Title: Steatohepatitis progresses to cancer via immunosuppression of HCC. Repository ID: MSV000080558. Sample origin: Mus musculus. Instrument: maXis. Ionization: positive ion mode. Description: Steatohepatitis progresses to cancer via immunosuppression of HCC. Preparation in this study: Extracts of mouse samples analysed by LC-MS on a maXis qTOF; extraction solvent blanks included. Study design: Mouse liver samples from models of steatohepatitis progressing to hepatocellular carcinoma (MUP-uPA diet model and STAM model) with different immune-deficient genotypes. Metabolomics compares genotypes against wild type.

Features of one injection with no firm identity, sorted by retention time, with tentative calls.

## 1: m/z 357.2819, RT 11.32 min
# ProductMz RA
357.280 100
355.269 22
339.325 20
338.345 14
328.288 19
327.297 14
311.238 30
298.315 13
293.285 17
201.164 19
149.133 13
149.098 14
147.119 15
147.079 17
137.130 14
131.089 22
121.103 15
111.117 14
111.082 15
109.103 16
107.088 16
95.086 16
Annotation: Ion formula C24H37O2+; adduct and structure open. A better scan would help confirm this.

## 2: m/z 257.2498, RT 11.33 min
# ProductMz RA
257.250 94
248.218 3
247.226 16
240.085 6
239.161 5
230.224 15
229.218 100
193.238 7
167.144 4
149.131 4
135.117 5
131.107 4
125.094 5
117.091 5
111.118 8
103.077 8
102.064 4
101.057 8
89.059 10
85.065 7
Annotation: Tentatively Ethyl myristate, CCCCCCCCCCCCCC(=O)OCC or a related isomer (C16H32O2, [M+H]+). Likely class: Fatty Acyls.
Possible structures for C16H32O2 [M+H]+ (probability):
- Ethyl myristate, CCCCCCCCCCCCCC(=O)OCC: 67%
- other: 33%
Peak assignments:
- 85.065 = C5H9O+ loss of C11H24O
- 111.118 = C8H15+ loss of C8H18O2
- 117.091 = C6H13O2+ loss of C10H20
- 135.117 = C10H15+ loss of C6H18O2
- 229.218 = C14H29O2+ loss of C2H4
- 257.250 = C16H33O2+ (precursor)

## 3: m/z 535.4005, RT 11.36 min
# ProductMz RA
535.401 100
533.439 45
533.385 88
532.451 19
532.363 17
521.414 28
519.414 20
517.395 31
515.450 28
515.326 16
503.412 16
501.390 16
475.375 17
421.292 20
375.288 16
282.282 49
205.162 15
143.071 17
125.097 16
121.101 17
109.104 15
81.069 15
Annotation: Best ion formula, uncertain: C32H55O6+.

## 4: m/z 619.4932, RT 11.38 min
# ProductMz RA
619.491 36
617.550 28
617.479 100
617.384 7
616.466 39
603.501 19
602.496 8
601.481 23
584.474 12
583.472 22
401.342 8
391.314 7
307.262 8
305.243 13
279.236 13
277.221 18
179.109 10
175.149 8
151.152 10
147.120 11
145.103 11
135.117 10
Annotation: Best ion formula, uncertain: C38H67O6+.

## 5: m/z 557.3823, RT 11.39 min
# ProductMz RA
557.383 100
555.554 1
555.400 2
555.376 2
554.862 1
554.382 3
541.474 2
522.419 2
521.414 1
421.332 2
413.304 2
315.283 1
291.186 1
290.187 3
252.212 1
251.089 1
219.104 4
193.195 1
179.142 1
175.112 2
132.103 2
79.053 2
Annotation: By mass alone: 132.103 C6H14NO2+.

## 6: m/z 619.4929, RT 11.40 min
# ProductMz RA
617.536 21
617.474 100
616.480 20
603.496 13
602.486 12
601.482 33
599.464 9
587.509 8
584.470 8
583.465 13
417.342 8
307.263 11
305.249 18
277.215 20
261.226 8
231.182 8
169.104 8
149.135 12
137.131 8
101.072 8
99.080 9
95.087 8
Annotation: Ion formula C38H67O6+; adduct and structure open. A better scan would help confirm this.

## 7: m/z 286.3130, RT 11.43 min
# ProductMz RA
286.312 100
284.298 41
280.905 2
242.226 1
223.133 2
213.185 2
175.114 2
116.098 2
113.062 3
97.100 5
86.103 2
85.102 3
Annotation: Best ion formula, uncertain: C18H40NO+. A better scan would help confirm this.

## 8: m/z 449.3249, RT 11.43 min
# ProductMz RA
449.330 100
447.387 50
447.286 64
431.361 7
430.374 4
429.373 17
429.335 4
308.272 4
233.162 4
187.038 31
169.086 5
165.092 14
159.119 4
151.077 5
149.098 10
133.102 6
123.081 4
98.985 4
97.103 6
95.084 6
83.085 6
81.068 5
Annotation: Best ion formula, uncertain: C25H46NaO5+. Another ion of the same compound would help confirm this.

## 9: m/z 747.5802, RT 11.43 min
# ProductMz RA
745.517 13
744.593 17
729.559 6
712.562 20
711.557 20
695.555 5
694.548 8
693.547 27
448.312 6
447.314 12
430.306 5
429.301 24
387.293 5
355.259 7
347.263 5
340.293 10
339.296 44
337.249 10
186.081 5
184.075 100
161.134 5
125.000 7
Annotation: Losses from the precursor: 2 H2O to 711.557, 3 H2O to 693.547. By mass alone: 161.134 C12H17+.

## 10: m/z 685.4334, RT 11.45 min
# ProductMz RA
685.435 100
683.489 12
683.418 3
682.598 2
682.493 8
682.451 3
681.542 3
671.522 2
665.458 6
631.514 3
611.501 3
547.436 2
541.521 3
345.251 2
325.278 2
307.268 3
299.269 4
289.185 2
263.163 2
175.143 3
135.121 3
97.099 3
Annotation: Best ion formula, uncertain: C42H63NaO4P+. Another ion of the same compound would help confirm this.

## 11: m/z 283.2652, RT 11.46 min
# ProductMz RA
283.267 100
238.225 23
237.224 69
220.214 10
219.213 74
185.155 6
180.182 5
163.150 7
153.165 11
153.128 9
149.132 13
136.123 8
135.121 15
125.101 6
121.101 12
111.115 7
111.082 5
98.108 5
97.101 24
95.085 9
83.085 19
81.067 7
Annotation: Ranked ion formulas (unconfirmed): C18H35O2+ (score 0.63, explains 64%). If right, neutral C18H34O2, [M+H]+. If C18H35O2+: main product ions: 237.224 C16H29O+, 219.213 C16H27+, 185.155 C11H21O2+, 153.165 C11H21+, 153.128 C10H17O+, 149.132 C11H17+, 121.101 C9H13+, 111.082 C7H11O+, 97.101 C7H13+, 95.085 C7H11+, 83.085 C6H11+. Losses from the precursor: C2H6O to 237.224.

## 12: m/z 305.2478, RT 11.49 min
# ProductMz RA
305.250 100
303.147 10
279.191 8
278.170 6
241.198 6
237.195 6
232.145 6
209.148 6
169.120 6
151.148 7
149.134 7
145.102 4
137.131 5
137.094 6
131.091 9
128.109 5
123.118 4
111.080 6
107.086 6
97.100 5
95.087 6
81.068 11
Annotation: Best ion formula, uncertain: C20H33O2+. A better scan would help confirm this.

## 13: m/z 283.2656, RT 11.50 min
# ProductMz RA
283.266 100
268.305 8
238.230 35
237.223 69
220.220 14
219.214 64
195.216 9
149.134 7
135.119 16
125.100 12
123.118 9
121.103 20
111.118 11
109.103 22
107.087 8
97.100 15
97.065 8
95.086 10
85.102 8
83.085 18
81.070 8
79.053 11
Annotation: Likely formula C18H34O2 ([M+H]+, ion C18H35O2+). Likely class: Fatty Acyls.
Peak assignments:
- 81.070 = C6H9+
- 83.085 = C6H11+
- 85.102 = C6H13+ loss of C12H22O2
- 95.086 = C7H11+ loss of C11H24O2
- 97.065 = C6H9O+ loss of C12H26O
- 107.087 = C8H11+ loss of C10H24O2
- 109.103 = C8H13+ loss of C10H22O2
- 111.118 = C8H15+ loss of C10H20O2
- 123.118 = C9H15+ loss of C9H20O2
- 135.119 = C10H15+ loss of C8H20O2
- 149.134 = C11H17+ loss of C7H18O2
- 237.223 = C16H29O+ loss of C2H6O
- 283.266 = C18H35O2+ (precursor)

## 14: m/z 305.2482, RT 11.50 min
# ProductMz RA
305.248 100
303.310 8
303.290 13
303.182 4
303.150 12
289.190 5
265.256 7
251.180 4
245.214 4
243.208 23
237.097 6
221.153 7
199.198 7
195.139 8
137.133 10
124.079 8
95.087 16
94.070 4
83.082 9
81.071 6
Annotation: Best ion formula, uncertain: C18H34NaO2+. Another ion of the same compound would help confirm this.

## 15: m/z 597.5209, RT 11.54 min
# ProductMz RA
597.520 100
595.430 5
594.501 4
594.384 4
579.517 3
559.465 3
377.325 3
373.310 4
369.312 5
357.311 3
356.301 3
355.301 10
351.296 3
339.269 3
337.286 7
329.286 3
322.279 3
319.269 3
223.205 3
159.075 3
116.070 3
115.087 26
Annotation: Likely NAOrn 14:0/16:0, CCCCCCCCCCCCCC(=O)OC(CCCCCCCC)CCCCCCC(=O)NC(CCCN)C(=O)O or a close isomer (C35H68N2O5, [M+H]+). Likely class: Carboxylic acids and derivatives.
Possible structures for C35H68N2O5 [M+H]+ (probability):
- CCCCCCCCCCCCCCC(=O)OC(CCCCCCC)CCCCCCC(=O)NC(CCCN)C(=O)O: 19%
- NAOrn 14:0/16:0, CCCCCCCCCCCCCC(=O)OC(CCCCCCCC)CCCCCCC(=O)NC(CCCN)C(=O)O: 11%
- 5-amino-2-(9-undecanoyloxynonadecanoylamino)pentanoic acid, CCCCCCCCCCC(=O)OC(CCCCCCCCCC)CCCCCCCC(=O)NC(CCCN)C(=O)O: 6%
- 5-amino-2-(9-decanoyloxyicosanoylamino)pentanoic acid, CCCCCCCCCCCC(CCCCCCCC(=O)NC(CCCN)C(=O)O)OC(=O)CCCCCCCCC: 6%
- 5-amino-2-(9-dodecanoyloxyoctadecanoylamino)pentanoic acid, CCCCCCCCCCCC(=O)OC(CCCCCCCCC)CCCCCCCC(=O)NC(CCCN)C(=O)O: 4%
- other: 54%
Peak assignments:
- 115.087 = C5H11N2O+
- 116.070 = C5H10NO2+
- 223.205 = C15H27O+
- 337.286 = C20H37N2O2+
- 357.311 = C20H41N2O3+
- 369.312 = C21H41N2O3+
- 373.310 = C20H41N2O4+
- 377.325 = C21H45O5+
- 579.517 = C35H67N2O4+ loss of H2O
- 597.520 = C35H69N2O5+ (precursor)
